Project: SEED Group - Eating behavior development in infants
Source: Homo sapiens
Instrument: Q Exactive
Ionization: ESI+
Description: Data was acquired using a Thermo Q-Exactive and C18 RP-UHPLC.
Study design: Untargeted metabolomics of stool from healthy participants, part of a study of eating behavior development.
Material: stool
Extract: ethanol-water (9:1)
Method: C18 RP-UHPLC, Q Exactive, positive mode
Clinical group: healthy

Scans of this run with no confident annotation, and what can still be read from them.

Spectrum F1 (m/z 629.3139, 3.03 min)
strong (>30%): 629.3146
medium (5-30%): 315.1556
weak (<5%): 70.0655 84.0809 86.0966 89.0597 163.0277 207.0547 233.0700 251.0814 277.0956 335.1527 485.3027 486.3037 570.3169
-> By mass alone: 89.0597 C4H9O2+, 86.0966 C5H12N+, 70.0655 C4H8N+.

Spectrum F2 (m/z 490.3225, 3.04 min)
strong (>30%): 59.0496 [C3H7O+] 89.0597 [C4H9O2+] 103.0753 [C5H11O2+ from *CCOCCOC] 133.0859
medium (5-30%): 70.0654 84.0808 86.0964 87.0441 [C4H7O2+] 147.1015 [C7H15O3+ from *CCOCCOCCOC] 177.1121 [C8H17O4+] 215.1394 315.1561
weak (<5%): 72.0810 73.0650 117.0909 126.0914 131.0703 145.1333 201.1231 315.6589 447.3469 473.2951 [C21H45O11+ loss of NH3]
-> [M+NH4]+ of C21H44O11, probably COCCOCCOCCOCCOCCOCCOCCOCCOCCOCCO.
Possible structures for C21H44O11 [M+NH4]+ (probability): COCCOCCOCCOCCOCCOCCOCCOCCOCCOCCO, p=0.72; something else, p=0.28

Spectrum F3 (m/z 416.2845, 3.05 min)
strong (>30%): 73.0650 [C4H9O+ from *CCOCC] 89.0597 [C4H9O2+] 117.0910 [C6H13O2+ from *CCOCCOCC] 133.0859
medium (5-30%): 86.0965 87.0441 [C4H7O2+] 161.1172 [C8H17O3+ from *CCOCCOCCOCC] 177.1122 [C8H17O4+] 399.2586 [C18H39O9+ loss of NH3]
weak (<5%): 70.0654 72.0811 84.0808 90.0630 107.0703 134.0891 230.1388
-> [M+NH4]+ of C18H38O9, probably 3,6,9,12,15,18,21,24-octaoxahexacosan-1-ol, CCOCCOCCOCCOCCOCCOCCOCCOCCO. Class: Organooxygen compounds.
Possible structures for C18H38O9 [M+NH4]+ (probability): 3,6,9,12,15,18,21,24-octaoxahexacosan-1-ol, CCOCCOCCOCCOCCOCCOCCOCCOCCO, p=0.74; something else, p=0.26

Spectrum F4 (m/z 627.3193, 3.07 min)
strong (>30%): 627.3196 [precursor]
medium (5-30%): 569.3134 [C24H50NaO13+ loss of C2H2O2]
weak (<5%): 84.0808 86.0962 87.0440 89.0596 133.0858 357.1660 357.6664 463.1094 525.2903 570.3173
-> Tentative composition C26H52NaO15+. A better scan would help confirm this.

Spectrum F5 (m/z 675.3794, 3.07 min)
strong (>30%): 87.0440 [C4H7O2+] 89.0596 [C4H9O2+] 133.0858
medium (5-30%): 69.0337 [C4H5O+] 73.0286 [C3H5O2+] 83.0492 [C5H7O+] 99.0440 [C5H7O2+] 111.0439 [C6H7O2+] 125.0596 [C7H9O2+] 131.0702 [C6H11O3+] 155.0701 [C8H11O3+] 177.1119 [C8H17O4+]
weak (<5%): 73.0650 81.0335 95.0490 113.0595 117.0909 129.0545 137.0596 173.0807 [C8H13O4+] 199.0961
-> Tentative composition C30H59O16+.

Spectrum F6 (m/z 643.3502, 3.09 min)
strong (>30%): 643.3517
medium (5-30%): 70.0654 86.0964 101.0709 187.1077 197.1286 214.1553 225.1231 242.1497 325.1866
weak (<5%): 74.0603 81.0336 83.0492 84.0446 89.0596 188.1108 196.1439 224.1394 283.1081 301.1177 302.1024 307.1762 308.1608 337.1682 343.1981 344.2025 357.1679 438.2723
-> By mass alone: 101.0709 C4H9N2O+, 89.0596 C4H9O2+, 86.0964 C5H12N+, 84.0446 C4H6NO+, 83.0492 C5H7O+, 81.0336 C5H5O+, 74.0603 C3H8NO+, 70.0654 C4H8N+. Commonly read as 89.0596 (polyethylene glycol unit), 86.0964 (leucine or isoleucine immonium), 84.0446 (glutamate or glutamine fragment), though other structures fit.

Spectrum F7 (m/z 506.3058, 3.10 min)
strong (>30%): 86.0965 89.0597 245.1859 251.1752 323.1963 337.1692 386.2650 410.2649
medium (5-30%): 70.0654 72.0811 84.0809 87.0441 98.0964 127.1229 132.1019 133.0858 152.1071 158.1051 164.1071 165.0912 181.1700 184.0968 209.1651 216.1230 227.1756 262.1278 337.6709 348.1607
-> By mass alone: 164.1071 C10H14NO+, 152.1071 C9H14NO+, 132.1019 C6H14NO2+, 127.1229 C7H15N2+, 98.0964 C6H12N+, 89.0597 C4H9O2+, 87.0441 C4H7O2+, 86.0965 C5H12N+, 84.0809 C5H10N+, 72.0811 C4H10N+, 70.0654 C4H8N+. Commonly read as 89.0597 (polyethylene glycol unit), 86.0965 (leucine or isoleucine immonium), though other structures fit.

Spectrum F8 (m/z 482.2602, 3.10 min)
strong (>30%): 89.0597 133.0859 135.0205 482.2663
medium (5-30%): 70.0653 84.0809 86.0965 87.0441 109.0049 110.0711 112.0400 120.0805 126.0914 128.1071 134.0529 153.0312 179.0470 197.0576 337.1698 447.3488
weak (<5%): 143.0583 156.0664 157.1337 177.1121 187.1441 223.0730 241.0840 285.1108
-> By mass alone: 128.1071 C7H14NO+, 126.0914 C7H12NO+, 120.0805 C8H10N+, 112.0400 C5H6NO2+, 110.0711 C5H8N3+, 89.0597 C4H9O2+, 87.0441 C4H7O2+, 86.0965 C5H12N+, 84.0809 C5H10N+, 70.0653 C4H8N+. Commonly read as 89.0597 (polyethylene glycol unit), 86.0965 (leucine or isoleucine immonium), 84.0809 (lysine or pipecolate immonium), though other structures fit.
